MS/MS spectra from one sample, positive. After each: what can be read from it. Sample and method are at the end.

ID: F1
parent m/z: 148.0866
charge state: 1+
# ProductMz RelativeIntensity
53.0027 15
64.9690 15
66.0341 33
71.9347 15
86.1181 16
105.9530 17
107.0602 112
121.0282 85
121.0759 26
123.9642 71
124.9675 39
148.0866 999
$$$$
Ion formula probably C8H10N3+. Observed at 509 s.

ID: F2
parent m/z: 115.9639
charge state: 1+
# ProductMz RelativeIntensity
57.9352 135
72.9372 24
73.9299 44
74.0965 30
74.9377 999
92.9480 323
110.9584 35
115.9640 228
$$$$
Reads as inorganic or metal-containing ion. Observed at 496 s.

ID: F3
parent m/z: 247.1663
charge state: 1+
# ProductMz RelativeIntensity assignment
51.0335 23
57.0703 122 C4H9+
124.0868 999 C6H10N3+
149.0228 33
208.8823 39
$$$$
Ion formula probably C12H19N6+. A better scan would help confirm this. Observed at 515 s.

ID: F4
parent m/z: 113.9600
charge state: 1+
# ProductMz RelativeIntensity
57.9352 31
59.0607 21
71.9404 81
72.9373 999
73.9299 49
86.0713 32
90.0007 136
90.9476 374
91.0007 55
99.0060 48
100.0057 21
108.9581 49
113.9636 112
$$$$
Reads as inorganic or metal-containing ion. Observed at 503 s.

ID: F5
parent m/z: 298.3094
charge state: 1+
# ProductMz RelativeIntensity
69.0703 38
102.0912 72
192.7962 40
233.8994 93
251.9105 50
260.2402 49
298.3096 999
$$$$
Ion formula probably C19H40NO+. Observed at 514 s.

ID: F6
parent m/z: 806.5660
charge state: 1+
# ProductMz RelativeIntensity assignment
69.0701 38
81.0700 56 C6H9+
83.0855 33
86.0964 490 C5H12N+
95.0854 64 C7H11+
109.1012 40 C8H13+
141.9537 25
146.9816 999 C2H5NaO4P+
184.0731 106
273.3105 24
623.4971 60
716.5854 33
747.4897 38
$$$$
C44H82NNaO8P+; most likely C44H82NO8P as [M+Na]+. No structure assigned. Class: Glycerophospholipids. Observed at 500 s.

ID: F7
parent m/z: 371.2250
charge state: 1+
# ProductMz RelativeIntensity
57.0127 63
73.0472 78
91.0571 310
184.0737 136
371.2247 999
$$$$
Reads as siloxane background ion. A better scan would help confirm this. Observed at 499 s.

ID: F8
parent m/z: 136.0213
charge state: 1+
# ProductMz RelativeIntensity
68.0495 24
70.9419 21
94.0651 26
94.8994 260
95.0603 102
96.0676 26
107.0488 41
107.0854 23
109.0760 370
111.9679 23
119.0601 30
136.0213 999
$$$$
No annotation. Observed at 515 s.

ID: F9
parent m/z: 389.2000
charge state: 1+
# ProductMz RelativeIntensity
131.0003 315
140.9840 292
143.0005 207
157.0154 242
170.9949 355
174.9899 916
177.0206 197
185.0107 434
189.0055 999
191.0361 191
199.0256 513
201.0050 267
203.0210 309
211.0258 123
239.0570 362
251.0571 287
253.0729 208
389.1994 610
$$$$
Reads as metal adduct ion. Observed at 497 s.

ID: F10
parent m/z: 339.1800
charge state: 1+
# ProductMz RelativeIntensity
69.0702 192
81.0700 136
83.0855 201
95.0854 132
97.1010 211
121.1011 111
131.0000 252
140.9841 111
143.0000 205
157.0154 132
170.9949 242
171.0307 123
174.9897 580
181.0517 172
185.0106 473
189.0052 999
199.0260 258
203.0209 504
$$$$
Small ions: 121.1011 C9H13+, 97.1010 C7H13+, 95.0854 C7H11+, 83.0855 C6H11+, 81.0700 C6H9+, 69.0702 C5H9+. Observed at 502 s.

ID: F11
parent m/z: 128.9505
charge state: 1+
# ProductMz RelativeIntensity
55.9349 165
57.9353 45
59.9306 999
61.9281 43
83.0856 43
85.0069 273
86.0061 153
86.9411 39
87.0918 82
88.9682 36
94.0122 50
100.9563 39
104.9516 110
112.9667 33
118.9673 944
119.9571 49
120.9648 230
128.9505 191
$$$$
Reads as inorganic or metal-containing ion. Observed at 503 s.

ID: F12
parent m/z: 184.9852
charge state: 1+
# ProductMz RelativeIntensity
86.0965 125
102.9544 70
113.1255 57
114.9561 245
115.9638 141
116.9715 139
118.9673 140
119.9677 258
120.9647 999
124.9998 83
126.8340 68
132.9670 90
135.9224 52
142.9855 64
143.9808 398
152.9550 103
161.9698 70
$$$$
Reads as inorganic or metal-containing ion. Observed at 510 s.

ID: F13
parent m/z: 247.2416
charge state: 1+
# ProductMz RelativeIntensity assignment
57.0702 54 C4H9+
67.0545 130 C5H7+
69.0701 58 C5H9+
79.0544 148 C6H7+
81.0699 196 C6H9+
93.0697 193 C7H9+
95.0855 233 C7H11+
107.0854 156 C8H11+
109.1011 148 C8H13+
121.1010 313 C9H13+
123.1167 54 C9H15+
124.0869 999
135.1167 273 C10H15+
149.1323 213 C11H17+ (loss of C7H14)
163.1478 149 C12H19+ (loss of C6H12)
177.1635 124 C13H21+ (loss of C5H10)
191.1795 52 C14H23+ (loss of C4H8)
247.2419 769 C18H31+ precursor
$$$$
The ion is C18H31+. Observed at 502 s.
Chance of each structure: octadeca-7,9,12-trien-6-ol, CCCCCC=CCC=CC=CC(O)CCCCC as [M+H-H2O]+ 0.16; octadeca-9,12,15-trien-8-ol, CCC=CCC=CCC=CC(O)CCCCCCC as [M+H-H2O]+ 0.08; octadeca-3,6,9,12-tetraene, CCC=CCC=CCC=CCC=CCCCCC as [M+H]+ 0.06; not listed 0.70

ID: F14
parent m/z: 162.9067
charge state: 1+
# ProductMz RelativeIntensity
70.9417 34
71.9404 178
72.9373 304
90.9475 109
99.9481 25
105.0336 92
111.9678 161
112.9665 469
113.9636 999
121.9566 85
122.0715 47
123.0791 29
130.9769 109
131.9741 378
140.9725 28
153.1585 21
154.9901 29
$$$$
Reads as inorganic or metal-containing ion. Observed at 495 s.

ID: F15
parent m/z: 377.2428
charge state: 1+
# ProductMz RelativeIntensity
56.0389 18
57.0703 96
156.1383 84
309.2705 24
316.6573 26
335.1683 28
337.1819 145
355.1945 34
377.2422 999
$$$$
Ion formula probably C21H33N2O4+. A better scan would help confirm this. Observed at 498 s.

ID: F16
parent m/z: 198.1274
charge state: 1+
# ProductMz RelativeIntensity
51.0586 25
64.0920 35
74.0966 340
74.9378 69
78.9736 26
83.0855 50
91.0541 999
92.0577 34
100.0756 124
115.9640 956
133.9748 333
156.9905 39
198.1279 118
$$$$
The ion is C14H16N+. Observed at 510 s.

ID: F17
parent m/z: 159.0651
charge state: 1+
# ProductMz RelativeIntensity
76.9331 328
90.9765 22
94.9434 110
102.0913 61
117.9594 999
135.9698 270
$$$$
Reads as inorganic or metal-containing ion. Observed at 502 s.

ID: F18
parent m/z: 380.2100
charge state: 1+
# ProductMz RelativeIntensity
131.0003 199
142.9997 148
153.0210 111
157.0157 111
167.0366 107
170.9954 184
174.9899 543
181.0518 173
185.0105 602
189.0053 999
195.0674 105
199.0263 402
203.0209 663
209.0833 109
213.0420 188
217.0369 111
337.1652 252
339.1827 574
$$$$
Reads as metal adduct ion. Observed at 499 s.

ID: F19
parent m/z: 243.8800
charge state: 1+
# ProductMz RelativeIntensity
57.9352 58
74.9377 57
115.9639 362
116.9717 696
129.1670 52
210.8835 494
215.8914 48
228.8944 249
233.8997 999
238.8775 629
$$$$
Reads as inorganic or metal-containing ion. Observed at 512 s.

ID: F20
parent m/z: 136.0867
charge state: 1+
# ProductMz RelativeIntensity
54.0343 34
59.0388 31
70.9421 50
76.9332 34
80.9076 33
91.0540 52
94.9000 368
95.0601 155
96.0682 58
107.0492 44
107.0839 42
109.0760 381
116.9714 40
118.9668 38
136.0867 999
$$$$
The ion is C7H10N3+. Observed at 504 s.

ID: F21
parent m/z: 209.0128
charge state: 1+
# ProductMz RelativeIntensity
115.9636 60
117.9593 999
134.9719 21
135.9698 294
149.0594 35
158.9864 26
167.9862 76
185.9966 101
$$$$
Reads as inorganic or metal-containing ion. Observed at 504 s.

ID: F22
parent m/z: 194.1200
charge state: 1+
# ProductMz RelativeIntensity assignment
58.0655 180 C3H8N+
107.0488 14
112.9665 19
135.0438 667 C8H7O2+ (loss of C3H9N)
136.0472 14
194.1171 999 C11H16NO2+ precursor
$$$$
C11H16NO2+; most likely C11H15NO2 as [M+H]+. No structure assigned. Observed at 503 s.
Chance of each structure for C11H15NO2 [M+H]+: Butyl 4-aminobenzoate, CCCCOC(=O)c1ccc(N)cc1 0.36; pentyl pyridine-4-carboxylate, CCCCCOC(=O)c1ccncc1 0.04; not listed 0.60

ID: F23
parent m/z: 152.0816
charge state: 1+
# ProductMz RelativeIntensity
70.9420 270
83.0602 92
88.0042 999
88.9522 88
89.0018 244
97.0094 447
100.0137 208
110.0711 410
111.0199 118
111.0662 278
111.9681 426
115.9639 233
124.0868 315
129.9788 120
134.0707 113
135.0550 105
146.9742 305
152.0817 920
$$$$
Ion formula probably C7H10N3O+. Observed at 503 s.

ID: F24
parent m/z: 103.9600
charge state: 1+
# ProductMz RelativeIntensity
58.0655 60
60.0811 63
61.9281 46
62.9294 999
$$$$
Reads as inorganic or metal-containing ion. A better scan would help confirm this. Observed at 513 s.

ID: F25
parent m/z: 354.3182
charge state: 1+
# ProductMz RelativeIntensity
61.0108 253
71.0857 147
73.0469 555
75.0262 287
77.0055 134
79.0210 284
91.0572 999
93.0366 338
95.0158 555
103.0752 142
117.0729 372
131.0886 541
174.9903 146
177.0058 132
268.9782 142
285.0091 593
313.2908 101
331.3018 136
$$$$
Small ions: 103.0752 C5H11O2+, 71.0857 C5H11+. Observed at 496 s.

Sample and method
Species: Mus musculus
Instrument: Q Exactive
Preparation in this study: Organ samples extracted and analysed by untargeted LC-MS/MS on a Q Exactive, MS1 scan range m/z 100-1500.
Sample: sex: female; material: lung
Study: ABX 3D Mouse Plates 22-28
MassIVE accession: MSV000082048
